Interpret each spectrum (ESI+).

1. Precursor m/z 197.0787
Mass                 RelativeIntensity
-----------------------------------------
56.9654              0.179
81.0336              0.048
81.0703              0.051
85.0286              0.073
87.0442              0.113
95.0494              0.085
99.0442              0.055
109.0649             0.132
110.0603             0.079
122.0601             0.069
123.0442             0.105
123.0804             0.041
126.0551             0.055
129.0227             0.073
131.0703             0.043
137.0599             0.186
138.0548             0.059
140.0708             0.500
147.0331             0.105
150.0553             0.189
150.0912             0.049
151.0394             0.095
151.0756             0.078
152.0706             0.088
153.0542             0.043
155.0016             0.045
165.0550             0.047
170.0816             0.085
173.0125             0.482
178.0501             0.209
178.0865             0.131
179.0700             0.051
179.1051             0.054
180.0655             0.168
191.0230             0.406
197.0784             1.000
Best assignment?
Best ion formula, uncertain: C8H14NaO4+. This scan alone may not settle the call. Much of the strong signal is not assigned to this ion. Observed at 29 s.

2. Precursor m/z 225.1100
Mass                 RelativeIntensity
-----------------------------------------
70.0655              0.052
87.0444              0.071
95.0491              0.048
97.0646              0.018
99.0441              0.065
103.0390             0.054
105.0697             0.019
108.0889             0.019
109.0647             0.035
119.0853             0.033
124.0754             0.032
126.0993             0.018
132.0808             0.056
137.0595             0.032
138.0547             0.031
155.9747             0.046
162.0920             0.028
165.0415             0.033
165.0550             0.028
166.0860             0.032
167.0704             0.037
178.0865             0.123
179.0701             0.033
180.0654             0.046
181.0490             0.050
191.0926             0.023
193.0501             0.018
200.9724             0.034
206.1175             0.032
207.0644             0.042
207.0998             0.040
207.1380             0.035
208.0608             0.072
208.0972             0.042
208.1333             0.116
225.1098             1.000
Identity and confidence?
Precursor loses H2O to 207.0998. Fragments with one fitting formula: 132.0808 C9H10N+, 119.0853 C9H11+, 105.0697 C8H9+, 103.0390 C4H7O3+, 87.0444 C4H7O2+, 70.0655 C4H8N+. No confident formula. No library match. Observed at 30 s.

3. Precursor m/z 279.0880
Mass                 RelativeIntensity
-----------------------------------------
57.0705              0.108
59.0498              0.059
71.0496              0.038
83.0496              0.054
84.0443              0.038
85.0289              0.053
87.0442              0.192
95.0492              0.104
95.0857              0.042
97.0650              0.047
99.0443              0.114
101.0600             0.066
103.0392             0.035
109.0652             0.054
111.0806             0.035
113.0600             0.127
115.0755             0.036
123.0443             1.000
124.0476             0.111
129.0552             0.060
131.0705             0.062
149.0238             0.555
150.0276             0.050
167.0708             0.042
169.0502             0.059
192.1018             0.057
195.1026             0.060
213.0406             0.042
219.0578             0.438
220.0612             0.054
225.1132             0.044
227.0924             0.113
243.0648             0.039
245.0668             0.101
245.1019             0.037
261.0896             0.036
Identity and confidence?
Fragments with one fitting formula: 129.0552 C6H9O3+, 87.0442 C4H7O2+, 85.0289 C4H5O2+, 59.0498 C3H7O+, 57.0705 C4H9+. No confident formula. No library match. Observed at 30 s.

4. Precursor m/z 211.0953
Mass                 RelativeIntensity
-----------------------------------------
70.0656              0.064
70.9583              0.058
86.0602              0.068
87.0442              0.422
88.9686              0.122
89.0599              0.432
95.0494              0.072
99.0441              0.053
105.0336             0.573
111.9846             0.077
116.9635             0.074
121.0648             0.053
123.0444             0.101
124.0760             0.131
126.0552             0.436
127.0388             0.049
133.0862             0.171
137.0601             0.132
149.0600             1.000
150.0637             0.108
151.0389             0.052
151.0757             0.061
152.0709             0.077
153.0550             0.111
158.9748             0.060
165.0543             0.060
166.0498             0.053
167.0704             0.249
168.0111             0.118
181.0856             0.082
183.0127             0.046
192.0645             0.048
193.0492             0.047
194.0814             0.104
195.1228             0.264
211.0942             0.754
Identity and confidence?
Fragments with one fitting formula: 89.0599 C4H9O2+, 87.0442 C4H7O2+, 86.0602 C4H8NO+, 70.0656 C4H8N+. No confident formula. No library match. Observed at 30 s.

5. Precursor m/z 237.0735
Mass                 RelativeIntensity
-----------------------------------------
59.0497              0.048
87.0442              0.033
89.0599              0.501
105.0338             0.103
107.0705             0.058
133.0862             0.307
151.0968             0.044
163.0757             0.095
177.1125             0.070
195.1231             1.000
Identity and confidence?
Best ion formula, uncertain: C10H14NaO5+. This ion alone may not settle the call. Much of the strong signal is not assigned to this ion. Observed at 31 s.

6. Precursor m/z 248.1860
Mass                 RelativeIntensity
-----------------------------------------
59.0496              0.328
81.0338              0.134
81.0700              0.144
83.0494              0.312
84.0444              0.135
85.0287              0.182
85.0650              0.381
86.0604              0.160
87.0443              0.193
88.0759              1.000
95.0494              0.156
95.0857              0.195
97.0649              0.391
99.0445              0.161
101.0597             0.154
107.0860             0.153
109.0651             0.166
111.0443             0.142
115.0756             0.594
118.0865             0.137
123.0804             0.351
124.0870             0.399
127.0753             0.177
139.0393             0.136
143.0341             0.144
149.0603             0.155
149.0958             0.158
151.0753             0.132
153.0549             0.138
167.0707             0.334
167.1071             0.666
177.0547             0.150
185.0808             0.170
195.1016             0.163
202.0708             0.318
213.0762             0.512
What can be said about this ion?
Best ion formula, uncertain: C12H26NO4+. Confidence 0.65. Observed at 31 s.
Peak formulas, by exact mass: 59.0496 C3H7O+; 81.0338 C5H5O+; 81.0700 C6H9+; 83.0494 C5H7O+; 85.0287 C4H5O2+; 85.0650 C5H9O+; 87.0443 C4H7O2+; 95.0494 C6H7O+; 95.0857 C7H11+; 97.0649 C6H9O+; 99.0445 C5H7O2+; 101.0597 C5H9O2+; 107.0860 C8H11+; 109.0651 C7H9O+; 111.0443 C6H7O2+; 115.0756 C6H11O2+; 127.0753 C7H11O2+; 149.0958 C10H13O+ (C2H13NO3 lost); 167.1071 C10H15O2+ (C2H11NO2 lost)

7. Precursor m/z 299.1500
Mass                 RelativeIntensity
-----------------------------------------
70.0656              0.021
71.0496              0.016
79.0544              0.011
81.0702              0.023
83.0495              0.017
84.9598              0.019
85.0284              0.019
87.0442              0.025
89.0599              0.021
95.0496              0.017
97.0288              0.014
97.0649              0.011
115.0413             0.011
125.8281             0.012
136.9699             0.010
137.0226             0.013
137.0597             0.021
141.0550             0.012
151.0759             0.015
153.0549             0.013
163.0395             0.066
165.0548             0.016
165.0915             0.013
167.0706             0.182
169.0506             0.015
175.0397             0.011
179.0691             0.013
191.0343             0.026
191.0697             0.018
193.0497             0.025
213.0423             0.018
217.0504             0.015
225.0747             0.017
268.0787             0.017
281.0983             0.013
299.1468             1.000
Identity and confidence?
Fragments with one fitting formula: 89.0599 C4H9O2+, 87.0442 C4H7O2+, 85.0284 C4H5O2+, 81.0702 C6H9+, 79.0544 C6H7+, 71.0496 C4H7O+, 70.0656 C4H8N+. No confident formula. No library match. Observed at 31 s.

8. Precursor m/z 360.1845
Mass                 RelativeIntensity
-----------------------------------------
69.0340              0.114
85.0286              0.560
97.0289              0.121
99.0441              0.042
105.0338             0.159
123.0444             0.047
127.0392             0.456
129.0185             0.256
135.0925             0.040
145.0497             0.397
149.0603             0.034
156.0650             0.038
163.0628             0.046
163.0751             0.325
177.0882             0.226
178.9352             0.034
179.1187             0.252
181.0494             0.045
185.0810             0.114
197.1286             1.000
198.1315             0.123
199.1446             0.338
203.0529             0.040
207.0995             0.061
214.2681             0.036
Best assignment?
Fragments with one fitting formula: 85.0286 C4H5O2+, 69.0340 C4H5O+. No confident formula. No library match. Observed at 31 s.

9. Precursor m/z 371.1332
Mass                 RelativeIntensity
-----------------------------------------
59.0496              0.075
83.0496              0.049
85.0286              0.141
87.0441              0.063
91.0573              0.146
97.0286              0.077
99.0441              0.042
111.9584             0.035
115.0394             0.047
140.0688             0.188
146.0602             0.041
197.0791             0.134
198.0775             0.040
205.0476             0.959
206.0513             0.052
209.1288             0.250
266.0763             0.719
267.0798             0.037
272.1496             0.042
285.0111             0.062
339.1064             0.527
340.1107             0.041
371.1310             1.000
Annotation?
Precursor loses CH4O to 339.1064. Fragments with one fitting formula: 87.0441 C4H7O2+, 85.0286 C4H5O2+, 83.0496 C5H7O+, 59.0496 C3H7O+. No confident formula. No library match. Observed at 32 s.

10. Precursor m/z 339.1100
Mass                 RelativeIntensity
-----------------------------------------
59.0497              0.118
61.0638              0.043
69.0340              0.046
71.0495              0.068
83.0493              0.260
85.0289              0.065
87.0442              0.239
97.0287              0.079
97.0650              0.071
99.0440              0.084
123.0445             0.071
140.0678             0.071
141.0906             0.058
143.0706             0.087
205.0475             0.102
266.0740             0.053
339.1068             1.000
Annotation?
Fragments with one fitting formula: 87.0442 C4H7O2+, 85.0289 C4H5O2+, 69.0340 C4H5O+, 61.0638 C3H9O+, 59.0497 C3H7O+. Candidate ion formulas, none certain: C17H15N4O4+, score 0.14. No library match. Observed at 32 s.

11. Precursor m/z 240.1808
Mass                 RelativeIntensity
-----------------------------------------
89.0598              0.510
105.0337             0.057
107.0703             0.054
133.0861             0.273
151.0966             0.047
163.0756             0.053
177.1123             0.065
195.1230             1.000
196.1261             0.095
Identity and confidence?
[M+NH4]+ of C10H22O5, probably 3,6,9,12-Tetraoxatetradecan-1-ol, CCOCCOCCOCCOCCO. Class: Organooxygen compounds. Confidence 0.73. Observed at 32 s.
Peak formulas, by exact mass: 89.0598 C4H9O2+; 107.0703 C4H11O3+ from *OCCOCCO; 151.0966 C6H15O4+ from *OCCOCCOCCO; 177.1123 C8H17O4+ (C2H9NO lost); 195.1230 C8H19O5+ (C2H7N lost)
Possible structures for C10H22O5 [M+NH4]+ (probability): 3,6,9,12-Tetraoxatetradecan-1-ol, CCOCCOCCOCCOCCO: 0.73; other: 0.27

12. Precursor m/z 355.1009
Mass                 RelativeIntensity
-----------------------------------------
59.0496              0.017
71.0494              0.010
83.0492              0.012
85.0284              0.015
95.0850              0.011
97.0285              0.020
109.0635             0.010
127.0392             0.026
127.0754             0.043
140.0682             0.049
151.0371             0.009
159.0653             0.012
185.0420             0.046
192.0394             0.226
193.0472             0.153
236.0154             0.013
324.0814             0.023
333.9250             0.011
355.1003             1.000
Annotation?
Likely formula C14H20O9 ([M+Na]+, ion C14H20NaO9+). Confidence 0.82. Observed at 32 s.
Peak formulas, by exact mass: 59.0496 C3H7O+; 71.0494 C4H7O+; 83.0492 C5H7O+; 85.0284 C4H5O2+; 95.0850 C7H11+; 97.0285 C5H5O2+; 109.0635 C5H10NaO+; 127.0392 C6H7O3+; 127.0754 C7H11O2+; 151.0371 C6H8NaO3+; 159.0653 C7H11O4+; 185.0420 C6H10NaO5+; 192.0394 C8H9NaO4+•; 193.0472 C8H10NaO4+; 324.0814 C13H17NaO8+•; 355.1003 precursor
Possible structures for C14H20O9 [M+Na]+ (probability): Leonuriside A, COc1cc(O)cc(OC)c1OC1OC(CO)C(O)C(O)C1O: 0.08; Koaburaside, COc1cc(OC2OC(CO)C(O)C(O)C2O)cc(OC)c1O: 0.05; other: 0.87

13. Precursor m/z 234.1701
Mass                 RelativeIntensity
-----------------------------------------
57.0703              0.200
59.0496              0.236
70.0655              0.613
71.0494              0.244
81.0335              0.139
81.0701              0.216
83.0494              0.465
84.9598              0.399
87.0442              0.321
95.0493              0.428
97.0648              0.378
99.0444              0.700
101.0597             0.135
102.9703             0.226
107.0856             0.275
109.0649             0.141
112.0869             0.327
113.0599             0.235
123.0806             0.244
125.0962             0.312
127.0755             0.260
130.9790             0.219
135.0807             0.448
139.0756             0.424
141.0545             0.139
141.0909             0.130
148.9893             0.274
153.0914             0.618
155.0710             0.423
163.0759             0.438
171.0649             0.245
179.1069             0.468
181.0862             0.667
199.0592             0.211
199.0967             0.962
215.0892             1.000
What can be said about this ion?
Best ion formula, uncertain: C11H24NO4+. Confidence 0.79. Observed at 33 s.
Peak formulas, by exact mass: 57.0703 C4H9+; 59.0496 C3H7O+; 71.0494 C4H7O+; 81.0335 C5H5O+; 81.0701 C6H9+; 83.0494 C5H7O+; 87.0442 C4H7O2+; 95.0493 C6H7O+; 97.0648 C6H9O+; 99.0444 C5H7O2+; 101.0597 C5H9O2+; 107.0856 C8H11+; 109.0649 C7H9O+; 113.0599 C6H9O2+; 125.0962 C8H13O+; 127.0755 C7H11O2+; 135.0807 C9H11O+ (C2H13NO3 lost); 139.0756 C8H11O2+ (C3H13NO2 lost); 141.0909 C8H13O2+ (C3H11NO2 lost); 153.0914 C9H13O2+ (C2H11NO2 lost)

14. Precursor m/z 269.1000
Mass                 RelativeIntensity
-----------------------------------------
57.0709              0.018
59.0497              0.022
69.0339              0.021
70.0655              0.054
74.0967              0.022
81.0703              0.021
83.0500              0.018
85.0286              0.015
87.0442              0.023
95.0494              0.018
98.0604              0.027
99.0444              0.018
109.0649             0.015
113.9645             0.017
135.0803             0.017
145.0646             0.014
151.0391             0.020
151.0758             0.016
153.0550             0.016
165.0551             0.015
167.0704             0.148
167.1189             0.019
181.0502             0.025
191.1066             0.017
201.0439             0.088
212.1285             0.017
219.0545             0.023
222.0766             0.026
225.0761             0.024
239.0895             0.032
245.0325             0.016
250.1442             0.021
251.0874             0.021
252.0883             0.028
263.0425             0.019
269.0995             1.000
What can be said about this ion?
Precursor loses CH2O to 239.0895. Fragments with one fitting formula: 87.0442 C4H7O2+, 85.0286 C4H5O2+, 83.0500 C5H7O+, 81.0703 C6H9+, 74.0967 C4H12N+, 70.0655 C4H8N+, 59.0497 C3H7O+, 57.0709 C4H9+. No confident formula. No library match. Observed at 33 s.

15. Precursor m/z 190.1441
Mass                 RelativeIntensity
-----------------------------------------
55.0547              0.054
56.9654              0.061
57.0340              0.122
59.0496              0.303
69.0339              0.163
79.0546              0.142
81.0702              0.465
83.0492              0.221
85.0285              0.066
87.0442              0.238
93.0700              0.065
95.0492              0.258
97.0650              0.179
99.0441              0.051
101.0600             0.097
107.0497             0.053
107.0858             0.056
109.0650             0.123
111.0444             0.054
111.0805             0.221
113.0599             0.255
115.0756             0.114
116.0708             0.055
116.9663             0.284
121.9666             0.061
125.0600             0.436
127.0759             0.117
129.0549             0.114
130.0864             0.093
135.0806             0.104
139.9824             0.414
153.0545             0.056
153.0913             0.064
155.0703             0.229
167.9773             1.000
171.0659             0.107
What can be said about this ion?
Likely formula C9H16O3 ([M+NH4]+, ion C9H20NO3+). Confidence 0.89. Observed at 34 s.
Peak formulas, by exact mass: 55.0547 C4H7+; 57.0340 C3H5O+; 59.0496 C3H7O+; 69.0339 C4H5O+; 79.0546 C6H7+; 81.0702 C6H9+; 83.0492 C5H7O+; 85.0285 C4H5O2+; 87.0442 C4H7O2+; 93.0700 C7H9+ (C2H11NO3 lost); 95.0492 C6H7O+ (C3H13NO2 lost); 97.0650 C6H9O+ (C3H11NO2 lost); 99.0441 C5H7O2+ (C4H13NO lost); 101.0600 C5H9O2+ (C4H11NO lost); 107.0858 C8H11+ (CH9NO3 lost); 109.0650 C7H9O+ (C2H11NO2 lost); 111.0805 C7H11O+ (C2H9NO2 lost); 113.0599 C6H9O2+ (C3H11NO lost); 115.0756 C6H11O2+ (C3H9NO lost); 127.0759 C7H11O2+ (C2H9NO lost)

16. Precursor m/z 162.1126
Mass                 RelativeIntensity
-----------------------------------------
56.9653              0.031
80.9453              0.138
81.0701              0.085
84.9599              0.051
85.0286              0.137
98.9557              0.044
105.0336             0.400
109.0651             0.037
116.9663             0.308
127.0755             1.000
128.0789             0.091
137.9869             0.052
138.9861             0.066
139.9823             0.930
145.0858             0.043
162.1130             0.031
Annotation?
Likely formula C7H12O3 ([M+NH4]+, ion C7H16NO3+). Much of the strong signal is not assigned to this ion. Observed at 34 s.

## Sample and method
Sample origin: Homo sapiens
MS platform: Q Exactive
Run details: method: C18 reverse phase, positive ESI, Q Exactive; time: day 4; material: arm skin swab; extract: ethanol-water (9:1)
MassIVE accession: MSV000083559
